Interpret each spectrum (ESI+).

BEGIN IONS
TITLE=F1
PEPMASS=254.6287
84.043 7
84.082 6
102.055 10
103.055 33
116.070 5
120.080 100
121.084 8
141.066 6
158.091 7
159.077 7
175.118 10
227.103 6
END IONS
Formula: undetermined. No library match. Elutes at 0.7 min.

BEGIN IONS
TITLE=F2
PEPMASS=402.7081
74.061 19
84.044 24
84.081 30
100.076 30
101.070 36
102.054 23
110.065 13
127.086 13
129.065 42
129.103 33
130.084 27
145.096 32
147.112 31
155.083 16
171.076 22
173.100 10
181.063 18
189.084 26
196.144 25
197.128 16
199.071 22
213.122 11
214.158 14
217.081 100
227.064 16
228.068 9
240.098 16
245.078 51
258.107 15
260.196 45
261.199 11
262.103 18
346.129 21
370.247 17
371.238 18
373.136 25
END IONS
Fragments with one fitting formula: 171.076 C7H11N2O3+, 147.112 C6H15N2O2+, 145.096 C6H13N2O2+, 129.103 C6H13N2O+, 129.065 C5H9N2O2+, 102.054 C4H8NO2+, 101.070 C4H9N2O+, 100.076 C5H10NO+, 84.081 C5H10N+, 84.044 C4H6NO+. Commonly read as 84.081 (lysine or pipecolate immonium), 84.044 (glutamate or glutamine fragment), though other structures fit. Formula: undetermined. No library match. Elutes at 0.9 min.

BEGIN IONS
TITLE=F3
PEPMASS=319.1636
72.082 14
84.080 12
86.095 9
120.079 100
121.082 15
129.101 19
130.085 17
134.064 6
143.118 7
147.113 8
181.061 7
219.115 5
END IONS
Fragments with one fitting formula: 120.079 C8H10N+, 86.095 C5H12N+, 84.080 C5H10N+. Commonly read as 120.079 (phenylalanine immonium), though other structures fit. Tentative formulas, best first: C17H23N2O4+ 0.10. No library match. Elutes at 1.0 min.

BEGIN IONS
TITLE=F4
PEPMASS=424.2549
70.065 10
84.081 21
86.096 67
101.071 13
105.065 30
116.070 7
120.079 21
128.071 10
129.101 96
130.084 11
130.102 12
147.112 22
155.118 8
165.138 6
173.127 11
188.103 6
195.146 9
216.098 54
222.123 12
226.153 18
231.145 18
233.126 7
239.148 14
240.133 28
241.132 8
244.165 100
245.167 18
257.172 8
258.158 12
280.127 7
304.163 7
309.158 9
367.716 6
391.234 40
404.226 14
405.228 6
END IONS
Fragments with one fitting formula: 165.138 C10H17N2+, 147.112 C6H15N2O2+, 116.070 C5H10NO2+, 105.065 C3H9N2O2+, 101.071 C4H9N2O+, 86.096 C5H12N+, 84.081 C5H10N+, 70.065 C4H8N+. Commonly read as 86.096 (leucine or isoleucine immonium), 84.081 (lysine or pipecolate immonium), though other structures fit. Formula: undetermined. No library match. Elutes at 2.6 min.

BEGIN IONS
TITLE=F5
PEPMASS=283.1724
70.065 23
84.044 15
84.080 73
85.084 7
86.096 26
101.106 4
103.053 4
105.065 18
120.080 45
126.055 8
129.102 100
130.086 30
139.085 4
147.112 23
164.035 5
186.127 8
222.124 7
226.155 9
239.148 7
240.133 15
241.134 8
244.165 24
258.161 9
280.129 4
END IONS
Fragments with one fitting formula: 147.112 C6H15N2O2+, 130.086 C6H12NO2+, 129.102 C6H13N2O+, 105.065 C3H9N2O2+, 86.096 C5H12N+, 84.080 C5H10N+, 84.044 C4H6NO+, 70.065 C4H8N+. Commonly read as 86.096 (leucine or isoleucine immonium), 84.080 (lysine or pipecolate immonium), 70.065 (proline immonium), though other structures fit. Formula: undetermined. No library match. Elutes at 2.6 min.

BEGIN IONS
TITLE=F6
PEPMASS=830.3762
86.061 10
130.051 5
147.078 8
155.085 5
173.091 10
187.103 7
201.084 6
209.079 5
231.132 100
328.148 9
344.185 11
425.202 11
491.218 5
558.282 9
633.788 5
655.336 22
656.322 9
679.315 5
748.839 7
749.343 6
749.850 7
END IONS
Fragments with one fitting formula: 155.085 C12H11+, 86.061 C4H8NO+. Formula: undetermined. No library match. Elutes at 2.7 min.

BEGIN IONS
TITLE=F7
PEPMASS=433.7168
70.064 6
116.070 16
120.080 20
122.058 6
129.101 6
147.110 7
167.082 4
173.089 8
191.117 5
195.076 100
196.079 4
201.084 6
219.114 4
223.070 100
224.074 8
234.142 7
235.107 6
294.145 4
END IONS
Fragments with one fitting formula: 120.080 C8H10N+, 116.070 C5H10NO2+, 70.064 C4H8N+. Commonly read as 120.080 (phenylalanine immonium), though other structures fit. Formula: undetermined. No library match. Elutes at 2.8 min.

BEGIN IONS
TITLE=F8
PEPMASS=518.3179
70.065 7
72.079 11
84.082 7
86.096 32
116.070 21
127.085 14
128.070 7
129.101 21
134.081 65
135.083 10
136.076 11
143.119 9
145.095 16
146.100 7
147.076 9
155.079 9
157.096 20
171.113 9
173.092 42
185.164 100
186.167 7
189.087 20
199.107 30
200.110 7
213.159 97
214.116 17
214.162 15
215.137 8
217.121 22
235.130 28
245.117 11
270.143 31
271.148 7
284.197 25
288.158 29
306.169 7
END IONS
Fragments with one fitting formula: 147.076 C5H11N2O3+, 136.076 C8H10NO+, 134.081 C5H12NO3+, 116.070 C5H10NO2+, 86.096 C5H12N+, 70.065 C4H8N+. Commonly read as 86.096 (leucine or isoleucine immonium), though other structures fit. Formula: undetermined. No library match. Elutes at 2.8 min.

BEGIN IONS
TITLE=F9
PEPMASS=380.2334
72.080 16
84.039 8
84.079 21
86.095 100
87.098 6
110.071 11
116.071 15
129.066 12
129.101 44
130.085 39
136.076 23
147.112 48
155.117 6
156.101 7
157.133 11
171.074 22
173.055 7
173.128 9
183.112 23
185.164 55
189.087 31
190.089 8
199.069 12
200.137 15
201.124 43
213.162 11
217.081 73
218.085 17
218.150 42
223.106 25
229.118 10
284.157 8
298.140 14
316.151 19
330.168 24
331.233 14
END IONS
Fragments with one fitting formula: 173.055 C6H9N2O4+, 147.112 C6H15N2O2+, 136.076 C8H10NO+, 86.095 C5H12N+, 72.080 C4H10N+. Commonly read as 136.076 (tyrosine immonium), 86.095 (leucine or isoleucine immonium), though other structures fit. Formula: undetermined. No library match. Elutes at 2.9 min.

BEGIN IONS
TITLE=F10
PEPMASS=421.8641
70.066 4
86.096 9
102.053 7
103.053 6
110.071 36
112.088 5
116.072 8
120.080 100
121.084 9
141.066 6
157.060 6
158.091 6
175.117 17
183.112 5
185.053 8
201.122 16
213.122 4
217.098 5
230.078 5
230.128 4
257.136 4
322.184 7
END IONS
Fragments with one fitting formula: 157.060 C6H9N2O3+, 120.080 C8H10N+, 103.053 C8H7+, 102.053 C4H8NO2+, 86.096 C5H12N+. Commonly read as 120.080 (phenylalanine immonium), though other structures fit. Formula: undetermined. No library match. Elutes at 3.0 min.

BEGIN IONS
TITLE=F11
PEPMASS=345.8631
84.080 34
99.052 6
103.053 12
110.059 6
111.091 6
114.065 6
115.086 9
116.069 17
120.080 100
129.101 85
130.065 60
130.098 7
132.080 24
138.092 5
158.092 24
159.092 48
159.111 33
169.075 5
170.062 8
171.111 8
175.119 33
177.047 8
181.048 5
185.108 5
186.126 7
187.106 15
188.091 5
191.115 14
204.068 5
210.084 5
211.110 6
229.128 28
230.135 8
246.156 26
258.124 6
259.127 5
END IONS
Fragments with one fitting formula: 132.080 C9H10N+, 130.065 C9H8N+, 120.080 C8H10N+, 115.086 C5H11N2O+, 114.065 C4H8N3O+, 111.091 C6H11N2+, 103.053 C8H7+, 84.080 C5H10N+. Commonly read as 130.065 (indole methylene), 120.080 (phenylalanine immonium), 84.080 (lysine or pipecolate immonium), though other structures fit. Formula: undetermined. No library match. Elutes at 3.1 min.

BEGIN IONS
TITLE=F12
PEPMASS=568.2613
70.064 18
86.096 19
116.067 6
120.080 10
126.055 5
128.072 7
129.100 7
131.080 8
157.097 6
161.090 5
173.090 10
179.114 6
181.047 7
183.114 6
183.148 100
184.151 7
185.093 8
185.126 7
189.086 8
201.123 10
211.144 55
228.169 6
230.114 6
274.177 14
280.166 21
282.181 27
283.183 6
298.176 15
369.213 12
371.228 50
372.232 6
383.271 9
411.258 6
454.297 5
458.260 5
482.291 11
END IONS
Fragments with one fitting formula: 131.080 C5H11N2O2+, 120.080 C8H10N+, 86.096 C5H12N+, 70.064 C4H8N+. Commonly read as 86.096 (leucine or isoleucine immonium), 70.064 (proline immonium), though other structures fit. Formula: undetermined. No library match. Elutes at 3.2 min.

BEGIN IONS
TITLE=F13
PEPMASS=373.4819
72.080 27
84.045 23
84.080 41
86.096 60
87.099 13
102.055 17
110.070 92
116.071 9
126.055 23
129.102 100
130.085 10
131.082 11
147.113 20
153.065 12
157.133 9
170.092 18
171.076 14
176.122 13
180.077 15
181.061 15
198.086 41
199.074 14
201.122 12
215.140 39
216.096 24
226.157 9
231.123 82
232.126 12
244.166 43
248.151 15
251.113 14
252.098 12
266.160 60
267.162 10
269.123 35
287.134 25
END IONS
Fragments with one fitting formula: 126.055 C6H8NO2+, 116.071 C5H10NO2+, 110.070 C5H8N3+, 102.055 C4H8NO2+, 86.096 C5H12N+, 84.080 C5H10N+, 84.045 C4H6NO+, 72.080 C4H10N+. Commonly read as 110.070 (histidine immonium), 86.096 (leucine or isoleucine immonium), 84.080 (lysine or pipecolate immonium), though other structures fit. Formula: undetermined. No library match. Elutes at 3.3 min.

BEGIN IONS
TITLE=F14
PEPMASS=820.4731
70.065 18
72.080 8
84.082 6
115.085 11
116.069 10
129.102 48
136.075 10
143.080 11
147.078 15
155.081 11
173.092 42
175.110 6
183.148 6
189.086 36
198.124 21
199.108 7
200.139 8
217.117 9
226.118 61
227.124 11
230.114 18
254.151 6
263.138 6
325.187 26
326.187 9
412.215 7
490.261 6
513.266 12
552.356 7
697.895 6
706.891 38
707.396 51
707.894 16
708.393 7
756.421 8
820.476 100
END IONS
Fragments with one fitting formula: 143.080 C6H11N2O2+, 115.085 C5H11N2O+, 72.080 C4H10N+, 70.065 C4H8N+. Commonly read as 70.065 (proline immonium), though other structures fit. Formula: undetermined. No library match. Elutes at 3.3 min.

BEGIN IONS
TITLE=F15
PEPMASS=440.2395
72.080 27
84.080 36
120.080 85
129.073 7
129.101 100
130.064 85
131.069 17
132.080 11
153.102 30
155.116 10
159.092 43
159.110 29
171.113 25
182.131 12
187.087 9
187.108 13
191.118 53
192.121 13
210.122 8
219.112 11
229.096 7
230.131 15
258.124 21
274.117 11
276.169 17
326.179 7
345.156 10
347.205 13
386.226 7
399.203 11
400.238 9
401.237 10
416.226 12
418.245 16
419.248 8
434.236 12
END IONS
Fragments with one fitting formula: 153.102 C8H13N2O+, 132.080 C9H10N+, 130.064 C9H8N+, 120.080 C8H10N+, 84.080 C5H10N+, 72.080 C4H10N+. Commonly read as 130.064 (indole methylene), 120.080 (phenylalanine immonium), 84.080 (lysine or pipecolate immonium), though other structures fit. Formula: undetermined. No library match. Elutes at 3.4 min.

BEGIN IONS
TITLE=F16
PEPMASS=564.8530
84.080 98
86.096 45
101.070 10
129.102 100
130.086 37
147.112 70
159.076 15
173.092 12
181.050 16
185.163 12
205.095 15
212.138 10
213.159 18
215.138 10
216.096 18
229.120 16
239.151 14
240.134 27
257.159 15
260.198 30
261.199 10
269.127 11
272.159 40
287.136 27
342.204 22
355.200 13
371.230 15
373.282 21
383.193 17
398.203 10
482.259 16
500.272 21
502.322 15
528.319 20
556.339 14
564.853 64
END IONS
Fragments with one fitting formula: 147.112 C6H15N2O2+, 101.070 C4H9N2O+, 86.096 C5H12N+, 84.080 C5H10N+. Commonly read as 86.096 (leucine or isoleucine immonium), 84.080 (lysine or pipecolate immonium), though other structures fit. Formula: undetermined. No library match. Elutes at 3.5 min.

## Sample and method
Species: Acinonyx jubatus
MS platform: maXis
Preparation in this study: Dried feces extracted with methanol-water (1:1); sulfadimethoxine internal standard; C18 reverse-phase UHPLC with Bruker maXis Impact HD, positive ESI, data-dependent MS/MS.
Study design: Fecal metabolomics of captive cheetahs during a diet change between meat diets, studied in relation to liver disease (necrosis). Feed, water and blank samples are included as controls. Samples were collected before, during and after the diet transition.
This injection: method: C18 positive ESI maXis; material: feces; health: healthy
Project: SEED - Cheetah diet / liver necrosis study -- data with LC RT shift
